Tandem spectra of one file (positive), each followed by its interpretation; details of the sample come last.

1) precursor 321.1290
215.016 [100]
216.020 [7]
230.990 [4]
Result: The ion is C12H21N2O8+. This scan alone may not settle the call. Some main peaks are unassigned, so the spectrum may be mixed.

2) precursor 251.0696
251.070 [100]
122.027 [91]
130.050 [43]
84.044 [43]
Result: [M+H]+ of C8H14N2O5S, probably gamma-Glutamylcysteine, NC(CCC(=O)NC(CS)C(=O)O)C(=O)O. Likely class: Carboxylic acids and derivatives. Estimated probability 0.80.
Ranked candidates for C8H14N2O5S [M+H]+: 80% gamma-Glutamylcysteine, NC(CCC(=O)NC(CS)C(=O)O)C(=O)O; 20% something else
Annotated peaks: 251.070 = C8H15N2O5S+ (precursor); 130.050 = C5H8NO3+ (*C(=O)CCC(N)C(=O)O); 122.027 = C3H8NO2S+; 84.044 = C4H6NO+

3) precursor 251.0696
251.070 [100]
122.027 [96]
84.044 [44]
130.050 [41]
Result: [M+H]+ of C8H14N2O5S, probably gamma-Glutamylcysteine, NC(CCC(=O)NC(CS)C(=O)O)C(=O)O. Likely class: Carboxylic acids and derivatives. Estimated probability 0.80.
Ranked candidates for C8H14N2O5S [M+H]+: 80% gamma-Glutamylcysteine, NC(CCC(=O)NC(CS)C(=O)O)C(=O)O; 20% something else
Annotated peaks: 251.070 = C8H15N2O5S+ (precursor); 130.050 = C5H8NO3+ (*C(=O)CCC(N)C(=O)O); 122.027 = C3H8NO2S+; 84.044 = C4H6NO+

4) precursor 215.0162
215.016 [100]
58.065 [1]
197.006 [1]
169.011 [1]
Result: The ion is C6H8NaO7+. This scan alone may not settle the call. Estimated probability 0.98.
Annotated peaks: 215.016 = C6H8NaO7+ (precursor); 197.006 = C6H6NaO6+ (H2O lost); 169.011 = C5H6NaO5+ (CH2O2 lost)

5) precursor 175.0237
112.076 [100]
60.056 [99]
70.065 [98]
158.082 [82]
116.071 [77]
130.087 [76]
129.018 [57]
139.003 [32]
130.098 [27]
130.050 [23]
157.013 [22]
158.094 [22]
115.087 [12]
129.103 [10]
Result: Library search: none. No formula scored well. Losses from the precursor: H2O to 157.013, 2 H2O to 139.003, CH2O2 to 129.018. Low-mass fragments fit 157.013 C6H5O5+, 129.018 C5H5O4+.

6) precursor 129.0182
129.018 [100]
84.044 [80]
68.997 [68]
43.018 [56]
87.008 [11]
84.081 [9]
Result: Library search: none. No formula scored well. Losses from the precursor: C2H2O to 87.008, C2H4O2 to 68.997, C3H2O3 to 43.018. Low-mass fragments fit 87.008 C3H3O3+, 43.018 C2H3O+.

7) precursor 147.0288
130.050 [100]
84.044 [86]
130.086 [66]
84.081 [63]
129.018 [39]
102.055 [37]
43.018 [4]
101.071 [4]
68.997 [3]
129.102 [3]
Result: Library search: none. No formula scored well. Losses from the precursor: H2O to 129.018. Low-mass fragments fit 129.018 C5H5O4+, 84.044 C4H6NO+. Possible markers: 84.044 (glutamate or glutamine fragment).

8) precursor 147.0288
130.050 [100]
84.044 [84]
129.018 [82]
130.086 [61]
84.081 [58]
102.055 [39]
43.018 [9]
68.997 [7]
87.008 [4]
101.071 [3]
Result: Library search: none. No formula scored well. Losses from the precursor: H2O to 129.018. Low-mass fragments fit 129.018 C5H5O4+, 84.044 C4H6NO+, 43.018 C2H3O+. Possible markers: 84.044 (glutamate or glutamine fragment).
